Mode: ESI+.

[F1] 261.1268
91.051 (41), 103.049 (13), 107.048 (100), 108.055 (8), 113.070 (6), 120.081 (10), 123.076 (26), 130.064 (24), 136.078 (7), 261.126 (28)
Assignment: Likely cyclo(tyrosyl-prolyl), O=C1NC(Cc2ccc(O)cc2)C(=O)N2CCCC12 or a close isomer (C14H16N2O3, [M+H]+). Observed at 5.3 min.
Peaks: 130.064: C9H8N+ (loss of C5H9NO3); 123.076: C3H11N2O3+ (loss of C11H6); 120.081: C8H10N+ (loss of C6H7NO3); 113.070: C5H9N2O+ (loss of C9H8O2); 107.048: C7H7O+ (loss of C7H10N2O2); 103.049: C3H7N2O2+ (loss of C11H10O); 91.051: C2H7N2O2+ (loss of C12H10O)
Structure candidates for C14H16N2O3 [M+H]+, most likely first: cyclo(tyrosyl-prolyl), O=C1NC(Cc2ccc(O)cc2)C(=O)N2CCCC12 0.73; O=C1NC2CCCN(C2=O)C1Cc1ccc(O)cc1 0.04; none of these 0.23

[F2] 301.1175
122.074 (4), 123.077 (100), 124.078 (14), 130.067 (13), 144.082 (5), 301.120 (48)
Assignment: [M+Na]+ of C14H18N2O4; best candidate, uncertain: alpha-ribazole, Cc1cc2ncn(C3OC(CO)C(O)C3O)c2cc1C. This ion alone may not settle the call. Observed at 5.4 min.

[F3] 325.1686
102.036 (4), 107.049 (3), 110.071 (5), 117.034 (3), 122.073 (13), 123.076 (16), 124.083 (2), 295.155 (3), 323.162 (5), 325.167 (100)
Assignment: Neutral losses: CH2O to 295.155. No confident formula. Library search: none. Observed at 5.9 min.

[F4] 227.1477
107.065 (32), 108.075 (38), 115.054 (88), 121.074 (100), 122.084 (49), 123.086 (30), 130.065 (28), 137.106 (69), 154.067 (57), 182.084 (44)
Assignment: No confident formula. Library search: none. Observed at 5.9 min.

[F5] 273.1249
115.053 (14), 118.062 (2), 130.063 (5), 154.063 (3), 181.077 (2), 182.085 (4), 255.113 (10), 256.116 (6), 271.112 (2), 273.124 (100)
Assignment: Tentative composition C15H17N2O3+. This scan alone may not settle the call. Observed at 6.0 min.
Peaks: 273.124: precursor; 255.113: C15H15N2O2+ (loss of H2O); 181.077: C12H9N2+ (loss of C3H8O3); 154.063: C11H8N+ (loss of C4H9NO3); 130.063: C9H8N+ (loss of C6H9NO3); 115.053: C9H7+ (loss of C6H10N2O3)

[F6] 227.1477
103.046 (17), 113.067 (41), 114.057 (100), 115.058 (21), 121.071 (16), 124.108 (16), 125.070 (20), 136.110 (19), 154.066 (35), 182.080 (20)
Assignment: No confident formula. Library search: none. Observed at 6.1 min.

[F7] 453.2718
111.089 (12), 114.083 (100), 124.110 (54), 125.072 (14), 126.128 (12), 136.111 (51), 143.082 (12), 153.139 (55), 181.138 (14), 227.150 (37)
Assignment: By mass alone: 153.139 C9H17N2+, 126.128 C8H16N+, 125.072 C6H9N2O+. No confident formula. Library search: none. Observed at 6.4 min.

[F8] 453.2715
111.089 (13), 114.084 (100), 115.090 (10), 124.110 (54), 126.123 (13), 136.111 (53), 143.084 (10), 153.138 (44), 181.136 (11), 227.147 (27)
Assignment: By mass alone: 153.138 C9H17N2+. No confident formula. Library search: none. Observed at 6.4 min.

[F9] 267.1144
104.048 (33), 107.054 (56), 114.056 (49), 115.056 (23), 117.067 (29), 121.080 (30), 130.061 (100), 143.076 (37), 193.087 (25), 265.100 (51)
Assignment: Tentative composition C16H15N2O2+. This ion alone may not settle the call. Observed at 6.5 min.

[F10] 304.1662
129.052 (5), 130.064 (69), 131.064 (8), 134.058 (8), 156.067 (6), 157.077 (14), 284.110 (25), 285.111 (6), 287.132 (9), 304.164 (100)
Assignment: Tentative composition C16H22N3O3+. Observed at 6.6 min.
Peaks: 304.164: precursor; 157.077: C10H9N2+ (loss of C6H13NO3); 134.058: C8H8NO+ (loss of C8H14N2O2); 130.064: C9H8N+ (loss of C7H14N2O3)

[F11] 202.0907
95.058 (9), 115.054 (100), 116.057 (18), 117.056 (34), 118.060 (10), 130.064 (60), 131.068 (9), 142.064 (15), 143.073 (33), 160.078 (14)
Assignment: Tentative composition C9H16NO2S+. This scan alone may not settle the call. Observed at 6.9 min.
Peaks: 160.078: C7H14NOS+ (loss of C2H2O); 130.064: C9H8N+ (loss of H8O2S); 115.054: C9H7+ (loss of H9NO2S)

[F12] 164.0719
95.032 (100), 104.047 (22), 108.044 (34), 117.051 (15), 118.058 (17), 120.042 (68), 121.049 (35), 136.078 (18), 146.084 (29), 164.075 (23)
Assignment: Tentative composition C9H10NO2+. Much of the strong signal is not assigned to this ion. Observed at 7.0 min.

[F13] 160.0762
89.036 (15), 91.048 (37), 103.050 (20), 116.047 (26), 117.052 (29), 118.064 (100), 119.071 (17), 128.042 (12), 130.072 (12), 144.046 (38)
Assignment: Ion formula C10H10NO+; adduct and structure open. This scan alone may not settle the call. Observed at 7.1 min.

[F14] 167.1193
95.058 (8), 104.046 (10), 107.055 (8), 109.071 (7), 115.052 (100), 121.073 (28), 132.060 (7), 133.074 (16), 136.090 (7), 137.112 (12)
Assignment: Tentative composition C9H15N2O+. This scan alone may not settle the call. Much of the strong signal is not assigned to this ion. Observed at 7.1 min.

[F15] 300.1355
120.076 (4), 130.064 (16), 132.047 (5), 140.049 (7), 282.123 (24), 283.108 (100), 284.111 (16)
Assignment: Ion C16H18N3O3+, likely [M+H]+ of C16H17N3O3; structure open. This scan alone may not settle the call. Observed at 7.2 min.
Peaks: 283.108: C16H15N2O3+ (loss of NH3); 282.123: C16H16N3O2+ (loss of H2O); 140.049: C10H6N+ (loss of C6H12N2O3); 130.064: C9H8N+ (loss of C7H10N2O3); 120.076: C3H10N3O2+ (loss of C13H8O)
Structure candidates for C16H17N3O3 [M+H]+, most likely first: O=C1C2CC3(O)c4ccccc4NC3N2C(=O)C2CCCN12 0.39; none of these 0.61

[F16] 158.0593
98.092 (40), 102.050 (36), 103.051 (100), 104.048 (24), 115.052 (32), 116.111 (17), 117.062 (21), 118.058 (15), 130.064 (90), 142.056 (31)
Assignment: Tentative composition C10H8NO+. This scan alone may not settle the call. Much of the strong signal is not assigned to this ion. Observed at 7.5 min.

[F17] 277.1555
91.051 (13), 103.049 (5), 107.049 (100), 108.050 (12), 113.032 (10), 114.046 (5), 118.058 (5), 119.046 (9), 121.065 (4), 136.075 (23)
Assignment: Likely Cyclo(Tyr-Leu), CC(C)CC1NC(=O)C(Cc2ccc(O)cc2)NC1=O or a close isomer (C15H20N2O3, [M+H]+). Observed at 7.7 min.
Peaks: 136.075: C8H10NO+ (loss of C7H11NO2); 121.065: C8H9O+ (loss of C7H12N2O2); 119.046: C3H7N2O3+ (loss of C12H14); 107.049: C7H7O+ (loss of C8H14N2O2); 103.049: C3H7N2O2+ (loss of C12H14O); 91.051: C2H7N2O2+ (loss of C13H14O)
Structure candidates for C15H20N2O3 [M+H]+, most likely first: Cyclo(Tyr-Leu), CC(C)CC1NC(=O)C(Cc2ccc(O)cc2)NC1=O 0.38; CCC(C)C1NC(=O)C(Cc2ccc(O)cc2)NC1=O 0.14; none of these 0.48

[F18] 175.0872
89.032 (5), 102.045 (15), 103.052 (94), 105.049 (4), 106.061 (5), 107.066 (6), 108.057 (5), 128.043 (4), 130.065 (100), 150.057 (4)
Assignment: Ion C10H11N2O+, likely [M+H]+ of C10H10N2O; structure open. This scan alone may not settle the call. Observed at 7.8 min.
Peaks: 130.065: C9H8N+ (loss of CH3NO)
Structure candidates for C10H10N2O [M+H]+, most likely first: indole-3-acetamide, NC(=O)Cc1c[nH]c2ccccc12 0.27; (NE)-N-[2-(1H-indol-3-yl)ethylidene]hydroxylamine, ON=CCc1c[nH]c2ccccc12 0.04; none of these 0.69

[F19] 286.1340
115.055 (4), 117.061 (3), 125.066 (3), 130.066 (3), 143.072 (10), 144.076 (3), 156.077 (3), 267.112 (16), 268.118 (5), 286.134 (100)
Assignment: No confident formula. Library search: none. Observed at 8.3 min.

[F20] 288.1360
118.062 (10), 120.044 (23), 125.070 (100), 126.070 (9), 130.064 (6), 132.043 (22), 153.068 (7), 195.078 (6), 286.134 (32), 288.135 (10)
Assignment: Tentative composition C15H18N3O3+. Observed at 8.4 min.
Peaks: 288.135: precursor; 195.078: C14H11O+ (loss of CH7N3O2); 153.068: C12H9+ (loss of C3H9N3O3); 132.043: C8H6NO+ (loss of C7H12N2O2); 130.064: C9H8N+ (loss of C6H10N2O3); 125.070: C6H9N2O+ (loss of C9H9NO2); 120.044: C7H6NO+ (loss of C8H12N2O2); 118.062: C3H8N3O2+ (loss of C12H10O)

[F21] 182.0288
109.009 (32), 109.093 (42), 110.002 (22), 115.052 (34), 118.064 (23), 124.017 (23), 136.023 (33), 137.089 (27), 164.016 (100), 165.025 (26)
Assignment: Neutral losses: H2O to 164.016, CH2O2 to 136.023. No confident formula. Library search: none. Observed at 8.5 min.

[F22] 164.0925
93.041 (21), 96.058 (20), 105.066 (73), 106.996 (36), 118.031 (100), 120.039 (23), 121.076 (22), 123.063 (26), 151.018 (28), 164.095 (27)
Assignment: Tentative composition C7H10N5+. This scan alone may not settle the call. Much of the strong signal is not assigned to this ion. Observed at 8.5 min.

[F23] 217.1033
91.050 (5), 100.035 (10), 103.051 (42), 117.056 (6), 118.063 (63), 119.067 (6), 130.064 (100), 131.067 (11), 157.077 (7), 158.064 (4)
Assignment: Ranked ion formulas (unconfirmed): C9H17N2O2S+ (75% of fragment height). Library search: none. Observed at 8.8 min.

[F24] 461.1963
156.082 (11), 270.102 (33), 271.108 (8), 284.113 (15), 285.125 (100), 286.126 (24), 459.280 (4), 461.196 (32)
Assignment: Ranked ion formulas (unconfirmed): C20H33N2O8S+ (88% of fragment height). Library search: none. Observed at 8.9 min.

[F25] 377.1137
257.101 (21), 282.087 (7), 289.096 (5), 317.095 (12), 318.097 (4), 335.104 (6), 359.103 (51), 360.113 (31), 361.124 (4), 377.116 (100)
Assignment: Neutral losses: H2O to 359.103, C2H2O to 335.104. Ranked ion formulas (unconfirmed): C18H21N2O5S+ (89% of fragment height). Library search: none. Observed at 9.0 min.

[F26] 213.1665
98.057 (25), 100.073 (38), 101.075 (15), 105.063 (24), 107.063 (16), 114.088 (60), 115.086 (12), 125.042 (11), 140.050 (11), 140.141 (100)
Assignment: No confident formula. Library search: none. Observed at 9.3 min.

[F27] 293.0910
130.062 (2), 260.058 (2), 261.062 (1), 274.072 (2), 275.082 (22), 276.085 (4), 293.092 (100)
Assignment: Ion C17H13N2O3+, likely [M+H]+ of C17H12N2O3; structure open. This scan alone may not settle the call. Observed at 9.8 min.
Peaks: 293.092: precursor; 275.082: C17H11N2O2+ (loss of H2O)

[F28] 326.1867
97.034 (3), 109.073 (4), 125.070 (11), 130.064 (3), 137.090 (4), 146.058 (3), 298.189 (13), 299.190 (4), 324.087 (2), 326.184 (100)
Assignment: Tentative composition C19H24N3O2+. This scan alone may not settle the call. Observed at 10.3 min.
Peaks: 326.184: precursor; 298.189: C18H24N3O+ (loss of CO); 146.058: C9H8NO+ (loss of C10H16N2O); 130.064: C9H8N+ (loss of C10H16N2O2); 125.070: C6H9N2O+

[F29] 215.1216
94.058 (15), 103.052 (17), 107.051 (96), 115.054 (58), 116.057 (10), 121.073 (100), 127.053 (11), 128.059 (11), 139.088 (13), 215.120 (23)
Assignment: By mass alone: 139.088 C7H11N2O+. No confident formula. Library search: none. Observed at 10.7 min.

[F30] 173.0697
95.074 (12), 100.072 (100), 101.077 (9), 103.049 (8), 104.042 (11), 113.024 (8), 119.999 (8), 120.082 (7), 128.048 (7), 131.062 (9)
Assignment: By mass alone: 113.024 C5H5O3+. No confident formula. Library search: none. Observed at 10.9 min.

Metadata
Source: Bacteria (unidentified marine isolate)
Acquired on: micrOTOF-Q II
Material: bacterial culture extract
Extract: ethyl acetate
Medium: A1 liquid medium
Method: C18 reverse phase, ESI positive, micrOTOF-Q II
Insecticidal activity class: C
Title: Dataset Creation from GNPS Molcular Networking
